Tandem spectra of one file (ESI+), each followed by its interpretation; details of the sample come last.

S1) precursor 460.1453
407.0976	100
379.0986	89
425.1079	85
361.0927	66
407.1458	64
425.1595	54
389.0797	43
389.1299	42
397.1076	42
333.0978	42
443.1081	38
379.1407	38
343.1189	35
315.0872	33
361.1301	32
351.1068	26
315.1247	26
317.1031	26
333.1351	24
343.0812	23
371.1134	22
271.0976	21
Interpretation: Precursor loses H2O + NH3 to 425.1079. Eluted at 2.3 min.

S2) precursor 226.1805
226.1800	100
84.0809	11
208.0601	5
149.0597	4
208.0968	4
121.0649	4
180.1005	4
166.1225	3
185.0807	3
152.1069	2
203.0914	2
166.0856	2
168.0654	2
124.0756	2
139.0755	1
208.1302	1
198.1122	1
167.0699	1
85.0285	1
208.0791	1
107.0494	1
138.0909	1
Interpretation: Best ion formula, uncertain: C13H24NO2+. Eluted at 2.4 min.

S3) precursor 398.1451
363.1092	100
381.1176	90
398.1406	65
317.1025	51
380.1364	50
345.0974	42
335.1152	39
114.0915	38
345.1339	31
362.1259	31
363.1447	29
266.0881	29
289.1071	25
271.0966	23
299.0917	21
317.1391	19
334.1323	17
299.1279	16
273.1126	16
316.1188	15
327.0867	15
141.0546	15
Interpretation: Precursor loses NH3 to 381.1176. Low-mass fragments fit 141.0546 C7H9O3+, 114.0915 C6H12NO+. Eluted at 2.4 min.

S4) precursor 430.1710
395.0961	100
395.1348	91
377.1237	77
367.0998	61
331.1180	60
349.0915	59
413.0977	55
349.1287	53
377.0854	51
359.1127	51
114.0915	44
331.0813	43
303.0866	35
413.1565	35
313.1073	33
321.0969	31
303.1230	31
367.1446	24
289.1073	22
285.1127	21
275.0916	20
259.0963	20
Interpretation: Ion formula C19H28NO10+; adduct and structure open. Estimated probability 1.00. Eluted at 2.4 min.
Peak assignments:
- 395.1348: C19H23O9+ loss of H2O + NH3
- 377.1237: C19H21O8+ loss of 2 H2O + NH3
- 359.1127: C19H19O7+ loss of H9NO3
- 349.1287: C18H21O7+ loss of CH7NO3
- 349.0915: C17H17O8+ loss of C2H11NO2
- 331.1180: C18H19O6+ loss of CH9NO4
- 331.0813: C17H15O7+ loss of C2H13NO3
- 321.0969: C16H17O7+
- 313.1073: C18H17O5+
- 303.1230: C17H19O5+
- 303.0866: C16H15O6+
- 289.1073: C16H17O5+
- 285.1127: C17H17O4+

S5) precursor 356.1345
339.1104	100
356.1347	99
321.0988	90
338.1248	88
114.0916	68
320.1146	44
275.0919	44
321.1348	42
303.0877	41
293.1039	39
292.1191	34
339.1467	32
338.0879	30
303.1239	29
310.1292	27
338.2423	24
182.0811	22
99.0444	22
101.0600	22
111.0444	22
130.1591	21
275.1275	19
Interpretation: Ion formula C16H22NO8+; adduct and structure open. Eluted at 2.4 min.

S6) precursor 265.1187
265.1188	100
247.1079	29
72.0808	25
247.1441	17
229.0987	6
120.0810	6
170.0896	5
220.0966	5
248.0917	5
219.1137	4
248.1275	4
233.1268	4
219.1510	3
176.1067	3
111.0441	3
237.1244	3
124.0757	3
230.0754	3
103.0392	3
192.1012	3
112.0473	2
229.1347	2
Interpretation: Best ion formula, uncertain: C13H17N2O4+. Estimated probability 0.84. Eluted at 2.4 min.
Peak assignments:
- 265.1188: precursor
- 248.0917: C13H14NO4+ loss of NH3
- 247.1079: C13H15N2O3+ loss of H2O
- 237.1244: C12H17N2O3+ loss of CO
- 220.0966: C12H14NO3+ loss of CH3NO
- 219.1137: C12H15N2O2+ loss of CH2O2
- 192.1012: C11H14NO2+ loss of C2H3NO2
- 176.1067: C11H14NO+ loss of C2H3NO3
- 124.0757: C7H10NO+
- 120.0810: C8H10N+
- 111.0441: C6H7O2+
- 103.0392: C4H7O3+
- 72.0808: C4H10N+

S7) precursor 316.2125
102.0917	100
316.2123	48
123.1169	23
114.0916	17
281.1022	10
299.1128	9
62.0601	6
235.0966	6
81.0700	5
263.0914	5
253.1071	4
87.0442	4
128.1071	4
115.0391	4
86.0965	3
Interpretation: Likely formula C16H29NO5 ([M+H]+, ion C16H30NO5+). Estimated probability 0.86. Eluted at 2.4 min.
Peak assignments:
- 316.2123: precursor
- 123.1169: C9H15+
- 114.0916: C6H12NO+
- 102.0917: C5H12NO+
- 87.0442: C4H7O2+
- 81.0700: C6H9+
- 62.0601: C2H8NO+

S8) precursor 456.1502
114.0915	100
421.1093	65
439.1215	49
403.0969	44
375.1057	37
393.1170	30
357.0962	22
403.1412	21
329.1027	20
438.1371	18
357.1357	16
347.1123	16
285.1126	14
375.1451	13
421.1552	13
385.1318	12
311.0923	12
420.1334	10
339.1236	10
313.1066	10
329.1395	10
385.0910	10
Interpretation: Ion formula C20H26NO11+; adduct and structure open. Eluted at 2.5 min.

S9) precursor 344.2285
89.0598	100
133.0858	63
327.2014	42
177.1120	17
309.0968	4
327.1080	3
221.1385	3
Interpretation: [M+NH4]+ of C14H30O8; best candidate, uncertain: heptaethylene glycol, OCCOCCOCCOCCOCCOCCOCCO. Estimated probability 0.64. Eluted at 2.5 min.
Peak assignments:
- 327.2014: C14H31O8+ loss of NH3
- 177.1120: C8H17O4+
- 133.0858: C6H13O3+
- 89.0598: C4H9O2+
Ranked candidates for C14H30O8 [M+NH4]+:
- heptaethylene glycol, OCCOCCOCCOCCOCCOCCOCCO 0.64
- not listed 0.36

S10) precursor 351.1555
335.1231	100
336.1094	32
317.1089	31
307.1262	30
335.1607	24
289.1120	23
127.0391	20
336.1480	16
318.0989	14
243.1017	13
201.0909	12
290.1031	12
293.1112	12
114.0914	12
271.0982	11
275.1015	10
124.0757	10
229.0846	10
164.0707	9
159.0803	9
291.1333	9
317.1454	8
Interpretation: Low-mass fragments fit 127.0391 C6H7O3+, 124.0757 C7H10NO+, 114.0914 C6H12NO+. Eluted at 2.5 min.

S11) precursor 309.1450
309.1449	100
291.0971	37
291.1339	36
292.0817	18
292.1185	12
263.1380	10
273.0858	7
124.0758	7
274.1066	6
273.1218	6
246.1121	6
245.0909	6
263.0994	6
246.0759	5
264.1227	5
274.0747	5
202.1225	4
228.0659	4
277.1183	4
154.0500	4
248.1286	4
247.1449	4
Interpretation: Ion formula C15H21N2O5+; adduct and structure open. A better scan would help confirm this. Estimated probability 0.97. Eluted at 2.5 min.
Peak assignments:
- 309.1449: precursor
- 292.1185: C15H18NO5+ loss of NH3
- 291.1339: C15H19N2O4+ loss of H2O
- 277.1183: C14H17N2O4+ loss of CH4O
- 274.1066: C15H16NO4+ loss of H2O + NH3
- 264.1227: C14H18NO4+ loss of CH3NO
- 248.1286: C14H18NO3+ loss of CH3NO2
- 247.1449: C14H19N2O2+ loss of CH2O3
- 246.1121: C14H16NO3+ loss of CH5NO2
- 246.0759: C13H12NO4+ loss of C2H9NO
- 228.0659: C13H10NO3+ loss of C2H11NO2
- 202.1225: C13H16NO+
- 154.0500: C7H8NO3+
- 124.0758: C7H10NO+

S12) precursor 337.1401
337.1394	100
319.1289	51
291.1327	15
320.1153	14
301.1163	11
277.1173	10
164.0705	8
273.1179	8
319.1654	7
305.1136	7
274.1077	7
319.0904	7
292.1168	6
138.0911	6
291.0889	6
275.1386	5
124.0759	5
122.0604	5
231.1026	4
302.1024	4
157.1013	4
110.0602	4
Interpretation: Best ion formula, uncertain: C16H21N2O6+. Estimated probability 0.85. Eluted at 2.5 min.
Peak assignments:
- 337.1394: precursor
- 319.1289: C16H19N2O5+ loss of H2O
- 305.1136: C15H17N2O5+ loss of CH4O
- 302.1024: C16H16NO5+ loss of H2O + NH3
- 275.1386: C15H19N2O3+ loss of CH2O3
- 274.1077: C15H16NO4+ loss of CH5NO2
- 231.1026: C14H15O3+
- 164.0705: C9H10NO2+
- 157.1013: C12H13+
- 138.0911: C8H12NO+
- 124.0759: C7H10NO+
- 122.0604: C7H8NO+
- 110.0602: C6H8NO+

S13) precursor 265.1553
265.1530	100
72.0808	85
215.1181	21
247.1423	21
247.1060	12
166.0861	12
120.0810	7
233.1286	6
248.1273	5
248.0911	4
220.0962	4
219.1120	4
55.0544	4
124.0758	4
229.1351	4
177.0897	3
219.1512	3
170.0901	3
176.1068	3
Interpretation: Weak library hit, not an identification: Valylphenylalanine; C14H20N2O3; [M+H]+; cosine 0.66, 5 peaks. Tentative formulas, best first: C14H21N2O3+ 0.91. Top candidate: [M+H]+ of C14H20N2O3. If C14H21N2O3+: assigned ions: 248.1273 C14H18NO3+, 233.1286 C13H17N2O2+, 220.0962 C12H14NO3+, 219.1120 C12H15N2O2+, 215.1181 C13H15N2O+, 166.0861 C9H12NO2+, 124.0758 C7H10NO+, 120.0810 C8H10N+, 72.0808 C4H10N+, 55.0544 C4H7+. Eluted at 2.7 min.

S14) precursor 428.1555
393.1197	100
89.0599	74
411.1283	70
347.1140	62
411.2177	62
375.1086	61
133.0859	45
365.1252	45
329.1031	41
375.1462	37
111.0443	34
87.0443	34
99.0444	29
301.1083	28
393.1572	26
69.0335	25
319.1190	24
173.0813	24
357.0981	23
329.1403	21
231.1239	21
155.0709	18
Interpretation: Likely formula C19H22O10 ([M+NH4]+, ion C19H26NO10+). Estimated probability 0.92. Eluted at 2.7 min.
Peak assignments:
- 411.1283: C19H23O10+ loss of NH3
- 375.1086: C19H19O8+ loss of 2 H2O + NH3
- 357.0981: C19H17O7+ loss of H9NO3
- 329.1031: C18H17O6+ loss of CH9NO4
- 173.0813: C8H13O4+
- 155.0709: C8H11O3+
- 133.0859: C6H13O3+
- 111.0443: C6H7O2+
- 99.0444: C5H7O2+
- 89.0599: C4H9O2+
- 87.0443: C4H7O2+
- 69.0335: C4H5O+

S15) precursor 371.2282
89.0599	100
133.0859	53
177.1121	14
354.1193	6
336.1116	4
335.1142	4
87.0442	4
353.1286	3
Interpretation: [M+H]+ of C16H34O9; best candidate, uncertain: Octaethylene glycol, OCCOCCOCCOCCOCCOCCOCCOCCO. Estimated probability 0.65. Eluted at 2.8 min.
Peak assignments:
- 177.1121: C8H17O4+
- 133.0859: C6H13O3+
- 89.0599: C4H9O2+
Ranked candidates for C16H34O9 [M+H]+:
- Octaethylene glycol, OCCOCCOCCOCCOCCOCCOCCOCCO 0.65
- not listed 0.35

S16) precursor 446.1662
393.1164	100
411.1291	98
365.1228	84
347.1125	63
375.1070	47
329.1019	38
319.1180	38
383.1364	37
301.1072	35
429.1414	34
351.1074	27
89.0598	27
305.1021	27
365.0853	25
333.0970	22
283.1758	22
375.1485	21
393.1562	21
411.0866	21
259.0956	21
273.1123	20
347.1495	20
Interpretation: Likely formula C19H24O11 ([M+NH4]+, ion C19H28NO11+). Estimated probability 0.96. Eluted at 2.8 min.
Peak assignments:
- 411.1291: C19H23O10+ loss of H2O + NH3
- 375.1070: C19H19O8+ loss of H9NO3
- 365.1228: C18H21O8+ loss of CH7NO3
- 351.1074: C17H19O8+ loss of C2H9NO3
- 347.1125: C18H19O7+ loss of CH9NO4
- 333.0970: C17H17O7+
- 329.1019: C18H17O6+
- 319.1180: C17H19O6+
- 305.1021: C16H17O6+
- 301.1072: C17H17O5+
- 273.1123: C16H17O4+
- 89.0598: C4H9O2+

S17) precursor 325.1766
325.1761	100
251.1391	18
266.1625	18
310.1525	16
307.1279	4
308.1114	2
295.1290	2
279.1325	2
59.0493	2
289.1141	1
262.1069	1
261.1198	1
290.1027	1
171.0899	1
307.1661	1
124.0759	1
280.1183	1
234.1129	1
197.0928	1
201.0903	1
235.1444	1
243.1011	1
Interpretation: Likely formula C16H24N2O5 ([M+H]+, ion C16H25N2O5+). Estimated probability 0.85. Eluted at 2.9 min.
Peak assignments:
- 325.1761: precursor
- 310.1525: C15H22N2O5+•
- 307.1661: C16H23N2O4+ loss of H2O
- 295.1290: C14H19N2O5+ loss of C2H6
- 280.1183: C14H18NO5+ loss of C2H7N
- 266.1625: C14H22N2O3+•
- 262.1069: C14H16NO4+ loss of C2H9NO
- 251.1391: C13H19N2O3+ loss of C3H6O2
- 243.1011: C15H15O3+ loss of CH10N2O2
- 235.1444: C13H19N2O2+ loss of C3H6O3
- 234.1129: C13H16NO3+ loss of C3H9NO2
- 201.0903: C13H13O2+
- 197.0928: C9H13N2O3+
- 124.0759: C7H10NO+
- 59.0493: C3H7O+
Ranked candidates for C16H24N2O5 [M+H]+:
- COC1=C(NC2=CCCCC2)CC(O)(CO)CC1=NCC(=O)O (in silico) 0.15
- not listed 0.85

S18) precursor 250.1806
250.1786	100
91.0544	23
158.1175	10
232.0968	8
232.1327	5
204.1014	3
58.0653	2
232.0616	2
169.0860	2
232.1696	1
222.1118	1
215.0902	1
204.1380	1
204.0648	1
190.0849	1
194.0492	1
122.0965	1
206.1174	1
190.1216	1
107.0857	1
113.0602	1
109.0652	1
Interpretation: Low-mass fragments fit 158.1175 C8H16NO2+, 91.0544 C7H7+, 58.0653 C3H8N+. Often a marker: 91.0544 (benzyl or tropylium); isomers are possible. Eluted at 2.9 min.

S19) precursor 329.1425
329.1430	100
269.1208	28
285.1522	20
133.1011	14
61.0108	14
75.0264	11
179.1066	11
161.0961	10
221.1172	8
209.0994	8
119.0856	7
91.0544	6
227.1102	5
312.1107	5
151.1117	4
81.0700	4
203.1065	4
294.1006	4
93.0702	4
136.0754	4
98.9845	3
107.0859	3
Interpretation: Tentative formulas, best first: C16H25O5S+ 0.69. If C16H25O5S+: peaks explained: 285.1522 C15H25O3S+, 269.1208 C14H21O3S+, 227.1102 C12H19O2S+, 221.1172 C13H17O3+, 209.0994 C12H17OS+, 203.1065 C13H15O2+, 179.1066 C11H15O2+, 161.0961 C11H13O+, 151.1117 C10H15O+, 133.1011 C10H13+, 119.0856 C9H11+, 107.0859 C8H11+, 93.0702 C7H9+, 91.0544 C7H7+, 81.0700 C6H9+, 75.0264 C3H7S+, 61.0108 C2H5S+. Precursor loses CO2 to 285.1522, C2H4O2 to 269.1208. Eluted at 2.9 min.

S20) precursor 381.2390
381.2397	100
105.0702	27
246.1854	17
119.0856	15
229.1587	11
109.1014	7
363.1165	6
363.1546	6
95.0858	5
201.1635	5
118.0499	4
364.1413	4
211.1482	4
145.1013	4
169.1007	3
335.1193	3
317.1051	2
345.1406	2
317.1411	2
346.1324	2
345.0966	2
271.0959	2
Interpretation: Tentative formulas, best first: C20H33N2O5+ 0.54. Top candidate: [M+H]+ of C20H32N2O5. If C20H33N2O5+: peaks explained: 246.1854 C16H24NO+, 229.1587 C16H21O+, 201.1635 C15H21+, 169.1007 C13H13+, 145.1013 C11H13+, 119.0856 C9H11+, 118.0499 C4H8NO3+, 109.1014 C8H13+, 105.0702 C8H9+, 95.0858 C7H11+. Eluted at 2.9 min.

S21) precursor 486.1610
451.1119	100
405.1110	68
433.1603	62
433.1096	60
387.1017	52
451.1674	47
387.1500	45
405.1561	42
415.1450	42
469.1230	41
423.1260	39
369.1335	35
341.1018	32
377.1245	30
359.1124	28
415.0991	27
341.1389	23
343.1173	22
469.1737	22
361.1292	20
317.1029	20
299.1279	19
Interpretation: Ion formula C21H28NO12+; adduct and structure open. Eluted at 3.0 min.

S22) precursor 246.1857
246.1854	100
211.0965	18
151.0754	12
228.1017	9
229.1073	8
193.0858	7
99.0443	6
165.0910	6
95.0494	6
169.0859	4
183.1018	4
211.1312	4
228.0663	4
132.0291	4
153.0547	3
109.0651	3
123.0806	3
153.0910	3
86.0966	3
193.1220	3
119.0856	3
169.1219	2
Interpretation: Best ion formula, uncertain: C16H24NO+. Eluted at 3.1 min.

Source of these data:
Source given for the study: environmental samples
Instrument: Q Exactive
Method: positive mode, MS2 DDA, Q Exactive
Extract: solid phase extraction (PPL)
Setting: pier surface seawater
Material: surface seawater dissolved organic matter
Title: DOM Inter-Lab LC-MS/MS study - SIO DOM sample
